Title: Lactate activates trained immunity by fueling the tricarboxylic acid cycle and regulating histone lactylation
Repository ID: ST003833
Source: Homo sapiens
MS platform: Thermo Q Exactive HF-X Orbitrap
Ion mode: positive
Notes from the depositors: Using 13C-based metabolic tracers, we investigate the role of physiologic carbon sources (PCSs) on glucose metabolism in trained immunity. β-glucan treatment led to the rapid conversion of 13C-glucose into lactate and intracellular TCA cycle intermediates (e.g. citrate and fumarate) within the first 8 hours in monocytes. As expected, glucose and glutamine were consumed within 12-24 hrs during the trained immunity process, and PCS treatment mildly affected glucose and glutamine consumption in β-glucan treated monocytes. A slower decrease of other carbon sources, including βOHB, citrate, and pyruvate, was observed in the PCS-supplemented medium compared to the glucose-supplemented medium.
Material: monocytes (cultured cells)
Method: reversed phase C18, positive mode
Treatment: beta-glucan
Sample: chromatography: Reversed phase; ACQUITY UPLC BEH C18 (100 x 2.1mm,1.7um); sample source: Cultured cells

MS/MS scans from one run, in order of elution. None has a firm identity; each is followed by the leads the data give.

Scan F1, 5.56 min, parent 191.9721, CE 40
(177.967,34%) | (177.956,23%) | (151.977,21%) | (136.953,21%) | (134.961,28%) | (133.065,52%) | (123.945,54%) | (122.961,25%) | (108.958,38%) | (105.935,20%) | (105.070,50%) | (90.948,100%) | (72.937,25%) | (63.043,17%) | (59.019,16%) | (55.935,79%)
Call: Reads as inorganic or metal-containing ion. (p = 0.80)

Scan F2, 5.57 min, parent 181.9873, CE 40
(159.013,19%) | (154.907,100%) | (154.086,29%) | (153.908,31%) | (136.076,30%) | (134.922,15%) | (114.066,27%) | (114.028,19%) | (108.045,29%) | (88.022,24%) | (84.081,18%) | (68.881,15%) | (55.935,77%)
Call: Reads as inorganic or metal-containing ion. A better scan would help confirm this. (p = 0.78)

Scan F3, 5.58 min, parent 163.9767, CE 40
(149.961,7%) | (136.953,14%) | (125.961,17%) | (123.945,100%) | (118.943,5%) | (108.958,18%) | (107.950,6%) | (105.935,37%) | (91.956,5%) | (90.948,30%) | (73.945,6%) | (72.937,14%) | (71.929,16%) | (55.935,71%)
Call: Reads as inorganic or metal-containing ion. (p = 0.80)

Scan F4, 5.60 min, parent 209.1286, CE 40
(209.128,100%) <C11H17N2O2+ (precursor)> | (191.118,17%) <C11H15N2O+ (H2O lost)> | (181.097,1%) <C9H13N2O2+ (C2H4 lost)> | (167.118,2%) <C9H15N2O+ (C2H2O lost)> | (165.139,2%) <C10H17N2+ (CO2 lost)> | (164.131,5%) <C10H16N2+•> | (163.123,19%) <C10H15N2+ (CH2O2 lost)> | (150.115,6%) <C9H14N2+•> | (149.108,7%) <C9H13N2+ (C2H4O2 lost)> | (148.100,2%) | (135.092,9%) <C8H11N2+ (C3H6O2 lost)> | (116.968,8%) | (95.086,1%) <C7H11+> | (94.065,2%) <C6H8N+> | (91.054,1%) <C7H7+> | (67.054,2%) <C5H7+>
Call: Tentative composition C11H17N2O2+. This spectrum alone may not be enough to confirm it. (p = 0.79)

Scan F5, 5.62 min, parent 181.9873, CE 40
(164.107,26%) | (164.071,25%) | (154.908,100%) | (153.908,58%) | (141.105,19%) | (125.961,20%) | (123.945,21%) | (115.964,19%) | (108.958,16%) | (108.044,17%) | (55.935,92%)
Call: Reads as inorganic or metal-containing ion. (p = 0.80)

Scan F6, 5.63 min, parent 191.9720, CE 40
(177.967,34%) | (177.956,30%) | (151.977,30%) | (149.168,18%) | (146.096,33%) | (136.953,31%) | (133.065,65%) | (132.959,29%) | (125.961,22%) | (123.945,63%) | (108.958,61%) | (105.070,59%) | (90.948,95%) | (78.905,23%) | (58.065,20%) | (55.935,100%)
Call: Reads as inorganic or metal-containing ion. (p = 0.80)

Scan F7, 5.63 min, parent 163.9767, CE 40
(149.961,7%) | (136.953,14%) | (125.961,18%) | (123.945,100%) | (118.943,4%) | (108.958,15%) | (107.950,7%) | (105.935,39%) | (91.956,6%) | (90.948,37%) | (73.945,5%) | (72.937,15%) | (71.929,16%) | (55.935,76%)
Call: Reads as inorganic or metal-containing ion. (p = 0.80)

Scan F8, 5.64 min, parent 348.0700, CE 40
(348.070,5%) <C10H15N5O7P+ (precursor)> | (136.062,100%) <C5H6N5+ protonated adenine> | (97.029,7%) <C5H5O2+>
Call: Likely adenosine 5'-monophosphate, Nc1ncnc2c1ncn2C1OC(COP(=O)(O)O)C(O)C1O (C10H14N5O7P, [M+H]+). Likely class: Purine nucleotides. (p = 0.74).
Possible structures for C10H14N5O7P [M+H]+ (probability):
- adenosine 5'-monophosphate, Nc1ncnc2c1ncn2C1OC(COP(=O)(O)O)C(O)C1O (74%)
- 2'-Adenylic acid, Nc1ncnc2c1ncn2C1OC(CO)C(O)C1OP(=O)(O)O (5%)
- not listed (21%)

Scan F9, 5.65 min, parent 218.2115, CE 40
(218.211,100%) <C12H28NO2+ (precursor)> | (203.094,1%) | (200.201,7%) <C12H26NO+ (H2O lost)> | (200.128,4%) | (174.185,1%) <C10H24NO+ (C2H4O lost)> | (170.020,1%) | (106.086,6%) <C4H12NO2+> | (102.091,4%) <C5H12NO+> | (88.076,12%) <C4H10NO+> | (82.023,1%) | (71.086,3%) <C5H11+> | (70.065,8%) <C4H8N+> | (57.070,4%) <C4H9+>
Call: Tentatively 2-[2-hydroxyethyl(octyl)amino]ethanol, CCCCCCCCN(CCO)CCO (C12H27NO2, [M+H]+). Likely class: Organonitrogen compounds. (p = 0.59).
Possible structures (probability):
- 2-[2-hydroxyethyl(octyl)amino]ethanol, CCCCCCCCN(CCO)CCO as [M+H]+ (59%)
- Dodecanoic acid, CCCCCCCCCCCC(=O)O as [M+NH4]+ (7%)
- not listed (34%)

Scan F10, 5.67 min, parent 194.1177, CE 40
(194.118,93%) <C11H16NO2+ (precursor)> | (135.044,100%) <C8H7O2+ (C3H9N lost)> | (116.968,5%) | (107.049,19%) <C7H7O+ (C4H9NO lost)> | (58.065,16%) <C3H8N+>
Call: Tentatively (4-carboxyphenyl)methyl-trimethylazanium, C[N+](C)(C)Cc1ccc(C(=O)O)cc1 (C11H16NO2, [M]+). (p = 0.57).
Possible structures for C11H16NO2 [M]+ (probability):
- (4-carboxyphenyl)methyl-trimethylazanium, C[N+](C)(C)Cc1ccc(C(=O)O)cc1 (57%)
- (3-carboxyphenyl)methyl-trimethylazanium, C[N+](C)(C)Cc1cccc(C(=O)O)c1 (6%)
- not listed (37%)

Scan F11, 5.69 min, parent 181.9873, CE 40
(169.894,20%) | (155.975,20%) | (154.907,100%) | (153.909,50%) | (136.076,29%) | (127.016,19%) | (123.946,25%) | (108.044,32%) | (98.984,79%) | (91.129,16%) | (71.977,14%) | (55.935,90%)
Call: Reads as inorganic or metal-containing ion. (p = 0.80)

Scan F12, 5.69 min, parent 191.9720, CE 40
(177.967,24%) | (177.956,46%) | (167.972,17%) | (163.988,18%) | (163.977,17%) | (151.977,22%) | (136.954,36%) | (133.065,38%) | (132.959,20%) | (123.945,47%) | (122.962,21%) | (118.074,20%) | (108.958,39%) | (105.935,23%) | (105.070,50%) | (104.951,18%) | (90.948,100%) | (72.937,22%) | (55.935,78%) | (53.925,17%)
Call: Reads as inorganic or metal-containing ion. (p = 0.80)

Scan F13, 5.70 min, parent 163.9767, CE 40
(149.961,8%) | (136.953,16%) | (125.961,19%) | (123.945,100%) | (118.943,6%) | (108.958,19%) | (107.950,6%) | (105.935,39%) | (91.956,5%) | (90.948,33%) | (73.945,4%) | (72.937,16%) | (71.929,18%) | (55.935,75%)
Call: Reads as inorganic or metal-containing ion. (p = 0.80)

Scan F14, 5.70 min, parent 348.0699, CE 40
(348.069,6%) <C10H15N5O7P+ (precursor)> | (136.062,100%) <C5H6N5+> | (97.028,6%) <C5H5O2+>
Call: Likely adenosine 5'-monophosphate, Nc1ncnc2c1ncn2C1OC(COP(=O)(O)O)C(O)C1O or a close isomer (C10H14N5O7P, [M+H]+). (p = 0.85).
Possible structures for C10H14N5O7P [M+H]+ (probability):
- adenosine 5'-monophosphate, Nc1ncnc2c1ncn2C1OC(COP(=O)(O)O)C(O)C1O (40%)
- 3'-AMP, Nc1ncnc2c1ncn2C1OC(CO)C(OP(=O)(O)O)C1O (3%)
- not listed (57%)

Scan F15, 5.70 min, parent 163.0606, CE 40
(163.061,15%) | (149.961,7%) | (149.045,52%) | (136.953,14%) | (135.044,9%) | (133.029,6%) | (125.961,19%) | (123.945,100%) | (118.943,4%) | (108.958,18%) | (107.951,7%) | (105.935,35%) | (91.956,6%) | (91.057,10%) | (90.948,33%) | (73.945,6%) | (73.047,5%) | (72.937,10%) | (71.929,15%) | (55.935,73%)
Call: Tentative composition C6H11O5+. Another ion of the same compound would help confirm this. Much of the strong signal is not assigned to this ion. The spectrum may be mixed.

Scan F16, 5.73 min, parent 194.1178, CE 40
(194.118,91%) <C11H16NO2+ (precursor)> | (135.044,100%) <C8H7O2+ (C3H9N lost)> | (116.968,4%) | (107.049,20%) <C7H7O+ (C4H9NO lost)> | (58.065,18%) <C3H8N+>
Call: Tentatively (4-carboxyphenyl)methyl-trimethylazanium, C[N+](C)(C)Cc1ccc(C(=O)O)cc1 (C11H16NO2, [M]+). (p = 0.58).
Possible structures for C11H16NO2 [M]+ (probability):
- (4-carboxyphenyl)methyl-trimethylazanium, C[N+](C)(C)Cc1ccc(C(=O)O)cc1 (58%)
- (3-carboxyphenyl)methyl-trimethylazanium, C[N+](C)(C)Cc1cccc(C(=O)O)c1 (6%)
- not listed (36%)
